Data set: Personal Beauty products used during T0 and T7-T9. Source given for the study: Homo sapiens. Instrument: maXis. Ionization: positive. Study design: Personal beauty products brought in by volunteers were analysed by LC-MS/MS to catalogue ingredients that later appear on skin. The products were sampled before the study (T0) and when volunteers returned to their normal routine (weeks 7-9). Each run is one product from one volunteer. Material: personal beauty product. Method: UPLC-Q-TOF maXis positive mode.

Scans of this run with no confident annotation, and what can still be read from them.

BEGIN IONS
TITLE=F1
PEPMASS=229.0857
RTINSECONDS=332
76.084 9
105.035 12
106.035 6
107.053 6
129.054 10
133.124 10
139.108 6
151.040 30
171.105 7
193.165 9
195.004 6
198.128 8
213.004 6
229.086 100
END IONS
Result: Likely formula C14H12O3 ([M+H]+, ion C14H13O3+).

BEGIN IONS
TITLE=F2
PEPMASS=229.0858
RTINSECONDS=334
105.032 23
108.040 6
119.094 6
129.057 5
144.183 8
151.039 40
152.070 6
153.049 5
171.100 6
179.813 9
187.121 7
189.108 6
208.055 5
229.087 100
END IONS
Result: Likely formula C14H12O3 ([M+H]+, ion C14H13O3+).

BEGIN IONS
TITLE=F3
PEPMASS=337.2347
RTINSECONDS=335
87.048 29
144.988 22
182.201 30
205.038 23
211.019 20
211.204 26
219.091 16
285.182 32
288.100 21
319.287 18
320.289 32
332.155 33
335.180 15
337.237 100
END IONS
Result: Best ion formula, uncertain: C18H34NaO4+. Another ion of the same compound would help confirm this.

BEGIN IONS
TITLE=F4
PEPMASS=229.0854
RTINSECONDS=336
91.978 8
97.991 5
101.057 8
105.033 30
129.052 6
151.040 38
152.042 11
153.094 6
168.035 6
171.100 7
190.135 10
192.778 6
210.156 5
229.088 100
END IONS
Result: [M+H]+ of C14H12O3; a weak lead is oxybenzone, COc1ccc(C(=O)c2ccccc2)c(O)c1 or something close to it.

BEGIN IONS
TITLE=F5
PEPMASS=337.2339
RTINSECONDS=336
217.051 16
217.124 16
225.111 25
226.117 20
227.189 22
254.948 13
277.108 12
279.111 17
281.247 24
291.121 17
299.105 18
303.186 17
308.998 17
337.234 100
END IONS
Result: Best ion formula, uncertain: C18H34NaO4+. Another ion of the same compound would help confirm this.

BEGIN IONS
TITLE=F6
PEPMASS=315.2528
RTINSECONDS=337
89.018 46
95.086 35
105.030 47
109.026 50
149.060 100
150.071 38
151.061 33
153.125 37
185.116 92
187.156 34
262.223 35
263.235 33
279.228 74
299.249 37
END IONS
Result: Best ion formula, uncertain: C18H35O4+. A better scan would help confirm this. Much of the strong signal is not assigned to this ion.

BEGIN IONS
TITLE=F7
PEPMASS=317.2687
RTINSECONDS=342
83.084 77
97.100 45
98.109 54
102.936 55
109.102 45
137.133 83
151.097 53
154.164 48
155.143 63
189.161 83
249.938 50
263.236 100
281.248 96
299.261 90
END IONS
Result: The ion is C18H37O4+. Much of the strong signal is not assigned to this ion.

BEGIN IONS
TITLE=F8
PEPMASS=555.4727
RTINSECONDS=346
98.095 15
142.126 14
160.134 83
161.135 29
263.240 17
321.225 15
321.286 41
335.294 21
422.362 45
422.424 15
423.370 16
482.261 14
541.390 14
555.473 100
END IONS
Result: Low-mass fragments fit 160.134 C8H18NO2+, 98.095 C6H12N+. Formula: undetermined. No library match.

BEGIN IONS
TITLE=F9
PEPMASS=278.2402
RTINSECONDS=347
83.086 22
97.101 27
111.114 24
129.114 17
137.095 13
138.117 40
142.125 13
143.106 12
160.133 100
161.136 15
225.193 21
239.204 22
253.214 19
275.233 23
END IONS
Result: Formula: undetermined. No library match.

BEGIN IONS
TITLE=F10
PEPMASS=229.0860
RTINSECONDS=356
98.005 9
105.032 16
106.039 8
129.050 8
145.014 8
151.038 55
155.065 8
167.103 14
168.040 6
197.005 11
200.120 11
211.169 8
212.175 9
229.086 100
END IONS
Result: Likely formula C14H12O3 ([M+H]+, ion C14H13O3+).

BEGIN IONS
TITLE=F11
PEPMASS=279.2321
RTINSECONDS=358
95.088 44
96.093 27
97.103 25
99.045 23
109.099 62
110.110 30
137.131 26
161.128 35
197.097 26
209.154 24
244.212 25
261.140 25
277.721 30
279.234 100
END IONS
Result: Best ion formula, uncertain: C18H31O2+. A better scan would help confirm this. Much of the strong signal is not assigned to this ion.

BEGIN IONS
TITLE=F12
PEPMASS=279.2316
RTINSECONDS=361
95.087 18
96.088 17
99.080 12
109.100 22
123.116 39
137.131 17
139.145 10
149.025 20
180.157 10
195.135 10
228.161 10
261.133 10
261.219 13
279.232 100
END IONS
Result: The ion is C18H31O2+.

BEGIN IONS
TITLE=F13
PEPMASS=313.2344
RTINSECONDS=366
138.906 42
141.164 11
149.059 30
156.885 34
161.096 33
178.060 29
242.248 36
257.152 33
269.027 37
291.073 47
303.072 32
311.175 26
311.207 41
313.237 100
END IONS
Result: Best ion formula, uncertain: C16H34NaO4+. Another ion of the same compound would help confirm this. Much of the strong signal is not assigned to this ion.

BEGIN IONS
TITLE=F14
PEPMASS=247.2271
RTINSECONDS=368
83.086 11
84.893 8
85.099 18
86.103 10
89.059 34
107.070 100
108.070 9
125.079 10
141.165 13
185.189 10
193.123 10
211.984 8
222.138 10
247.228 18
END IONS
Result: Low-mass fragments fit 107.070 C4H11O3+, 89.059 C4H9O2+. Commonly read as 89.059 (polyethylene glycol unit), though other structures fit. Candidate ion formulas, none certain: C14H31O3+ 0.27. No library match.

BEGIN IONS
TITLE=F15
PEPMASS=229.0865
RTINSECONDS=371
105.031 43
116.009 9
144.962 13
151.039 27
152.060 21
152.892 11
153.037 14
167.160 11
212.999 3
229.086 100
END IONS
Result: Best ion formula, uncertain: C14H13O3+.

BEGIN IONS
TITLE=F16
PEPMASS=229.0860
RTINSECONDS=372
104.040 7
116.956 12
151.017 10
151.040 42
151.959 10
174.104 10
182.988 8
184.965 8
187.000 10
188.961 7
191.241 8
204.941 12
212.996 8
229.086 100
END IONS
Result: Likely formula C14H12O3 ([M+H]+, ion C14H13O3+).

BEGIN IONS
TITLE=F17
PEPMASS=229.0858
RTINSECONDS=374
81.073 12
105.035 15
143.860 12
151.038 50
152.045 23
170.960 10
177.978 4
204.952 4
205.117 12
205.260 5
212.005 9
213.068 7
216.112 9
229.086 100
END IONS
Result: Likely formula C14H12O3 ([M+H]+, ion C14H13O3+).

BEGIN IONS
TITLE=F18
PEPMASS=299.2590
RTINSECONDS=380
93.067 24
95.085 49 C7H11+
97.100 41 C7H13+
111.116 58 C8H15+
121.099 26
148.121 28
151.112 26 C10H15O+
179.142 30
181.156 28
189.162 26
197.154 30 C12H21O2+
245.227 67 C18H29+
263.238 100 C18H31O+
281.247 88 C18H33O2+
END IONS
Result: The ion is C18H35O3+. Confidence 1.00.

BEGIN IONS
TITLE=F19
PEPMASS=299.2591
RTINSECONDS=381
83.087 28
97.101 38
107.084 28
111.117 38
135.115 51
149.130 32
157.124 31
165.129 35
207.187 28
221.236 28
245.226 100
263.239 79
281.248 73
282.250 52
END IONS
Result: The ion is C18H35O3+. Much of the strong signal is not assigned to this ion.

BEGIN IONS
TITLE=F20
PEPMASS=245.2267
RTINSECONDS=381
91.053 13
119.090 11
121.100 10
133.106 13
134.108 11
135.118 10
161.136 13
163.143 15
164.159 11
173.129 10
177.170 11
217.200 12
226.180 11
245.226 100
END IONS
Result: Best ion formula, uncertain: C18H29+. A better scan would help confirm this.

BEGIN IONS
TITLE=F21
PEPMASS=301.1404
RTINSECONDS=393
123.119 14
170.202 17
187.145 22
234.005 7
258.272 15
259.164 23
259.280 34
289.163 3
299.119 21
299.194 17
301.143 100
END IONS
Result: Best ion formula, uncertain: C16H22NaO4+. Another ion of the same compound would help confirm this.

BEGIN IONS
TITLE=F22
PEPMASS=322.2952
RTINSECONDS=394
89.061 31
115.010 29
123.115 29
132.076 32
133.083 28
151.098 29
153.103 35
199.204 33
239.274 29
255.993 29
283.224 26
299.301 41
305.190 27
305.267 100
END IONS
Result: Best ion formula, uncertain: C17H40NO4+. This spectrum alone may not be enough to confirm it. Much of the strong signal is not assigned to this ion.

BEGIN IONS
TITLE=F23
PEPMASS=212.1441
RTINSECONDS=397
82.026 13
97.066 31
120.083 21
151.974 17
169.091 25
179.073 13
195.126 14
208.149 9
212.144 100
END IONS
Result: Best ion formula, uncertain: C15H18N+. A better scan would help confirm this. Much of the strong signal is not assigned to this ion.

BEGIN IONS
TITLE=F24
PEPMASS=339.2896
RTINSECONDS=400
83.084 19
95.084 16 C7H11+
97.100 15 C7H13+
109.103 24
123.114 19
151.115 14
153.125 15
161.134 18
179.180 18 C13H23+
245.225 34 C18H29+
263.237 100 C18H31O+
264.239 19
321.279 20 C21H37O2+
339.289 57 C21H39O3+ precursor
END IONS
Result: Tentatively the lipid FA 18:2 ester of propylene glycol (C21H38O3, [M+H]+). Confidence 0.57.

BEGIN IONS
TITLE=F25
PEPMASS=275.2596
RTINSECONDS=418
85.100 7 C6H13+
89.060 31
99.116 6 C7H15+
107.070 100 C4H11O3+
113.131 4
275.258 15 C16H35O3+ precursor
END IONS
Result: [M+H]+ of C16H34O3; a weak lead is 2-(2-dodecoxyethoxy)ethanol, CCCCCCCCCCCCOCCOCCO or something close to it. Class: Organooxygen compounds. Confidence 0.52.
Candidates for C16H34O3 [M+H]+, with the chance of each: 43% 2-(2-dodecoxyethoxy)ethanol, CCCCCCCCCCCCOCCOCCO | 57% not listed

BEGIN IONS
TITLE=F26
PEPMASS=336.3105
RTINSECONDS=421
85.102 9 C6H13+
89.057 9
113.131 10
128.153 10
133.091 17
150.888 14
151.097 35 C6H15O4+
152.096 12
157.029 9
284.162 10
319.133 9
319.284 100 C18H39O4+
320.287 34
321.289 11
END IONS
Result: Best ion formula, uncertain: C18H42NO4+. Another ion of the same compound would help confirm this. Confidence 0.69.

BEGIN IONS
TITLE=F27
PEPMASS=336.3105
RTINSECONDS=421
89.059 24
90.064 12
107.071 17 C4H11O3+
125.135 14
133.084 36
151.095 34 C6H15O4+
151.149 12 C11H19+
152.098 13
169.192 11
223.804 14
242.152 14
319.285 100 C18H39O4+
319.343 12
320.290 19
END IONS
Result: Best ion formula, uncertain: C18H42NO4+. Another ion of the same compound would help confirm this. Confidence 0.69.

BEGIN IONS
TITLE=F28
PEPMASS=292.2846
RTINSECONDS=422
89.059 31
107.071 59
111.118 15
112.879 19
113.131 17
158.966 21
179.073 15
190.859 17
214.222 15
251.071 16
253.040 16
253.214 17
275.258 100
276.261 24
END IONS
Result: Best ion formula, uncertain: C16H38NO3+.

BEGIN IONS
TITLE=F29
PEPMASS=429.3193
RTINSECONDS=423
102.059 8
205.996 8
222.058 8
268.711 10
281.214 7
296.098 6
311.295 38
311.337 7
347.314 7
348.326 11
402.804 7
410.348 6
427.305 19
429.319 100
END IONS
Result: Best ion formula, uncertain: C22H46NaO6+. Another ion of the same compound would help confirm this.
